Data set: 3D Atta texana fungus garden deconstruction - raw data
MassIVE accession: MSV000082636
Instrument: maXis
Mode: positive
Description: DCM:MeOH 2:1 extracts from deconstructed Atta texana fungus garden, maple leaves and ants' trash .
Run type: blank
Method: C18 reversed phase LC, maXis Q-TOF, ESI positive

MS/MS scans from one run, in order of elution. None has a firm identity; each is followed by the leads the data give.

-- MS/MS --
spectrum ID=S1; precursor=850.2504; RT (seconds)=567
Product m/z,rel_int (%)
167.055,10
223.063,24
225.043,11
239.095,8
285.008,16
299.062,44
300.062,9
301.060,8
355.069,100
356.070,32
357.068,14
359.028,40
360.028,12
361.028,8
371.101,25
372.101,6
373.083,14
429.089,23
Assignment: Reads as siloxane background ion. Confidence 0.95.

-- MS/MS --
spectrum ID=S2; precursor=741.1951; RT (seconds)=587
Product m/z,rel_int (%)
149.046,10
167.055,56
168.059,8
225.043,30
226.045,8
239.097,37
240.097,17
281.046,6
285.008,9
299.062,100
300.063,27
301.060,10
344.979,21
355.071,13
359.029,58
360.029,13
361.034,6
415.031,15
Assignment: Reads as siloxane background ion. Confidence 0.95.

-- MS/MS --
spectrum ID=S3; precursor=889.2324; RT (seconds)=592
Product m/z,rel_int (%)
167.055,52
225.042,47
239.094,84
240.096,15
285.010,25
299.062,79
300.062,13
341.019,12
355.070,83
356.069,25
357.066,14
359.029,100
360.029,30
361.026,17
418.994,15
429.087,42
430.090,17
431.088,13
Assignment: Reads as siloxane background ion. Confidence 0.95.

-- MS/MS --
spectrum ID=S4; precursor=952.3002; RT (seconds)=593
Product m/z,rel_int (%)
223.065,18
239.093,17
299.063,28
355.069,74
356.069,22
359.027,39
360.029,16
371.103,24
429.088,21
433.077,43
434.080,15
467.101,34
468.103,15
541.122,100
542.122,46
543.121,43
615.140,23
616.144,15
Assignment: Reads as siloxane background ion. This scan alone may not settle the call. Confidence 0.93.

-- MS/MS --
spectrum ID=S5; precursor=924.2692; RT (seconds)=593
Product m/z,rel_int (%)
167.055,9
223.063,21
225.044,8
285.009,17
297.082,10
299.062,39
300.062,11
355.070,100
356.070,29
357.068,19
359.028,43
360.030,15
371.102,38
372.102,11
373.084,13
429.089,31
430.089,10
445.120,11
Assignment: Reads as siloxane background ion. Confidence 0.95.

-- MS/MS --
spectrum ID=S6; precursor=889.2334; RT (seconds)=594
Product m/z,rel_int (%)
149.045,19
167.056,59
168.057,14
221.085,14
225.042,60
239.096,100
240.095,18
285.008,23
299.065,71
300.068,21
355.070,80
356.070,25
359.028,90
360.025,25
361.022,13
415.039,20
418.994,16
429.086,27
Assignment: Reads as siloxane background ion. Confidence 0.95.

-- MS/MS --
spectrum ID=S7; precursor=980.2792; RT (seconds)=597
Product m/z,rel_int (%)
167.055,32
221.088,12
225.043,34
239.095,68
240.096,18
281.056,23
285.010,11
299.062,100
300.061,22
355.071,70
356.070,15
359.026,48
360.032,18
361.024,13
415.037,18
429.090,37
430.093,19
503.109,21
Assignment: Reads as siloxane background ion. Confidence 0.95.

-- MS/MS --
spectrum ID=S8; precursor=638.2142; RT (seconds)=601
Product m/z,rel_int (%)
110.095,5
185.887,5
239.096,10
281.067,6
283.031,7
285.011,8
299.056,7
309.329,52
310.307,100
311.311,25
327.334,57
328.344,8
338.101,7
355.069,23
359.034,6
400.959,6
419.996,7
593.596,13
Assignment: Reads as siloxane background ion. This scan alone may not settle the call. Confidence 0.93.

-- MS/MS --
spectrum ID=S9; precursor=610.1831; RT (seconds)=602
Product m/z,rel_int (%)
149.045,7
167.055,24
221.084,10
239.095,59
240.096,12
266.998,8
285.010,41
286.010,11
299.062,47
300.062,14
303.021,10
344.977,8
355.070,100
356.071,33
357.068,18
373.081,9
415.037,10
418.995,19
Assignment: Reads as siloxane background ion. Confidence 0.95.

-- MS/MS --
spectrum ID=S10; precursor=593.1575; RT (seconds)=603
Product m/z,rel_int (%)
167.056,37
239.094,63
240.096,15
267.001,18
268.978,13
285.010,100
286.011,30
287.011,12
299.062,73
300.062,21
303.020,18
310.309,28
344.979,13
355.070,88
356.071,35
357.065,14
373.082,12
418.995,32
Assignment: Reads as siloxane background ion. Confidence 0.95.

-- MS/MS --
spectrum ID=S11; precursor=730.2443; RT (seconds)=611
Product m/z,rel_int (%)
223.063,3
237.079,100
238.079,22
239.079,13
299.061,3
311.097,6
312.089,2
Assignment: Ranked ion formulas (unconfirmed): C34H40N3O15+ (score 0.09, explains 100%). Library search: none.

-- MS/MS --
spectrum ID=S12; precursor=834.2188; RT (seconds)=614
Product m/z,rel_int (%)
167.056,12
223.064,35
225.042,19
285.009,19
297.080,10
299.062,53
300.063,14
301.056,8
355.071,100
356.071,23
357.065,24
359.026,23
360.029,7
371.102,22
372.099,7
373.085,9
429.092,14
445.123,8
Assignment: Reads as siloxane background ion. Confidence 0.95.

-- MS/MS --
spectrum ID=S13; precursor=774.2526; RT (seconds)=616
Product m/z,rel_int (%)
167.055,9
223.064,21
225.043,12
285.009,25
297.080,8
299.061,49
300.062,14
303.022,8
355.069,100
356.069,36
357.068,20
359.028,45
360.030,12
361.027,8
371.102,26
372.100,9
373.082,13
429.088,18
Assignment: Reads as siloxane background ion. Confidence 0.95.

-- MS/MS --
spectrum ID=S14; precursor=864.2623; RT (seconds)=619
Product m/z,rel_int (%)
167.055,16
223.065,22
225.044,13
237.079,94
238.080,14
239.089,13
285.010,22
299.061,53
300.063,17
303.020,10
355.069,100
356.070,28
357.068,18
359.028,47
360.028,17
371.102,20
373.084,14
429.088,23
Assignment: Reads as siloxane background ion. Confidence 0.95.

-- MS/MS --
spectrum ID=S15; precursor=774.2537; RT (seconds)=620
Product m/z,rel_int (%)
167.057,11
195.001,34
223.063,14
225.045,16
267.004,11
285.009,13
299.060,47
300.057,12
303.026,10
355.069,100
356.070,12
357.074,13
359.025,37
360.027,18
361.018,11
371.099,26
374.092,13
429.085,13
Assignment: Reads as siloxane background ion. Confidence 0.95.

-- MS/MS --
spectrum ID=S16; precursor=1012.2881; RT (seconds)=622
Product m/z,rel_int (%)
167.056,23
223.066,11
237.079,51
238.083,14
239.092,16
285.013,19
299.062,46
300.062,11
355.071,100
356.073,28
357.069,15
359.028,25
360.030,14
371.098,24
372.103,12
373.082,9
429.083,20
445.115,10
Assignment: Reads as siloxane background ion. Confidence 0.95.

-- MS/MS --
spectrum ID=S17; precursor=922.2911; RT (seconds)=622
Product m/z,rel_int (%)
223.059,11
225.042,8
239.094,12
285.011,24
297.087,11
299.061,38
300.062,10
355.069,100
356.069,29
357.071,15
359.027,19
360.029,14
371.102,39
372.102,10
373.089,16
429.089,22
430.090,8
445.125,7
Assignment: Reads as siloxane background ion. Confidence 0.95.

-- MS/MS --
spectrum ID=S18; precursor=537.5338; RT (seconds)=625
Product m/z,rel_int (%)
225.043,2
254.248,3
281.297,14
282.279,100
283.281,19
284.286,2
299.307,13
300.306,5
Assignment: [M+H]+ of C34H68N2O2; a weak lead is N-[2-(hexadecanoylamino)ethyl]hexadecanamide, CCCCCCCCCCCCCCCC(=O)NCCNC(=O)CCCCCCCCCCCCCCC or something close to it. Likely class: Fatty Acyls. Confidence 0.68.
Chance of each structure for C34H68N2O2 [M+H]+: 0.68 N-[2-(hexadecanoylamino)ethyl]hexadecanamide, CCCCCCCCCCCCCCCC(=O)NCCNC(=O)CCCCCCCCCCCCCCC; 0.32 not listed

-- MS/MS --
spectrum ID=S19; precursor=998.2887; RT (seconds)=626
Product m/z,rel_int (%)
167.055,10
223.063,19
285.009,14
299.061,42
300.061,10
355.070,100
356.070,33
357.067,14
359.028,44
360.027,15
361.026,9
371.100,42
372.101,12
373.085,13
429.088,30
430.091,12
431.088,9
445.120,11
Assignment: Reads as siloxane background ion. Confidence 0.95.

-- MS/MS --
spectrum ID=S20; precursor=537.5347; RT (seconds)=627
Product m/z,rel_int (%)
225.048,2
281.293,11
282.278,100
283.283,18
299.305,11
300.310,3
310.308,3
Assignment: [M+H]+ of C34H68N2O2; a weak lead is N-[2-(hexadecanoylamino)ethyl]hexadecanamide, CCCCCCCCCCCCCCCC(=O)NCCNC(=O)CCCCCCCCCCCCCCC or something close to it. Likely class: Fatty Acyls. This scan alone may not settle the call. Confidence 0.68.
Chance of each structure for C34H68N2O2 [M+H]+: 0.68 N-[2-(hexadecanoylamino)ethyl]hexadecanamide, CCCCCCCCCCCCCCCC(=O)NCCNC(=O)CCCCCCCCCCCCCCC; 0.04 2-hexyl-N-[2-(2-hexyldecanoylamino)ethyl]decanamide, CCCCCCCCC(CCCCCC)C(=O)NCCNC(=O)C(CCCCCC)CCCCCCCC; 0.28 not listed

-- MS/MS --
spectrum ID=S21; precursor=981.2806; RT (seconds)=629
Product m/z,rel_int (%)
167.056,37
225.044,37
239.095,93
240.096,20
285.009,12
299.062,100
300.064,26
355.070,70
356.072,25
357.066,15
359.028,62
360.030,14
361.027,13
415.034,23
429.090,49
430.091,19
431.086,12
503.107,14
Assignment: Reads as siloxane background ion. Confidence 0.95.

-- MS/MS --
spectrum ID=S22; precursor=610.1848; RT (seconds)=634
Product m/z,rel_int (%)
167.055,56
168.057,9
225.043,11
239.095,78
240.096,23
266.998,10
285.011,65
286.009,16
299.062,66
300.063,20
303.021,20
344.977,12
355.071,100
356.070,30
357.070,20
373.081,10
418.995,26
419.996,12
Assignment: Reads as siloxane background ion. Confidence 0.95.

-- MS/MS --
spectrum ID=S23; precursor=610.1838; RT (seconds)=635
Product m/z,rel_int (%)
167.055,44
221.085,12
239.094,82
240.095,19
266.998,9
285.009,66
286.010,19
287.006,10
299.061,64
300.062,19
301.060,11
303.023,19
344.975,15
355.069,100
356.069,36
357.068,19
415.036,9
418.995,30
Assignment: Reads as siloxane background ion. Confidence 0.95.

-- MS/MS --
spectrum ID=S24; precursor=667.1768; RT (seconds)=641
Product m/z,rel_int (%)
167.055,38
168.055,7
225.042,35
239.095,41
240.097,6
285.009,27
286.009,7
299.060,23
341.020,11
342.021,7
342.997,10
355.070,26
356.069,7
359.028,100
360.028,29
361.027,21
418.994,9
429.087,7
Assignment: Reads as siloxane background ion. Confidence 0.95.

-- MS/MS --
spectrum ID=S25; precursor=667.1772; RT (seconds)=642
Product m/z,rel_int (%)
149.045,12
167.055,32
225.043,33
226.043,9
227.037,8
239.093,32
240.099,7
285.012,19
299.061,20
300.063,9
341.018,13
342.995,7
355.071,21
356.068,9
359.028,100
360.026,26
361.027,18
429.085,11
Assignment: Reads as siloxane background ion. Confidence 0.95.
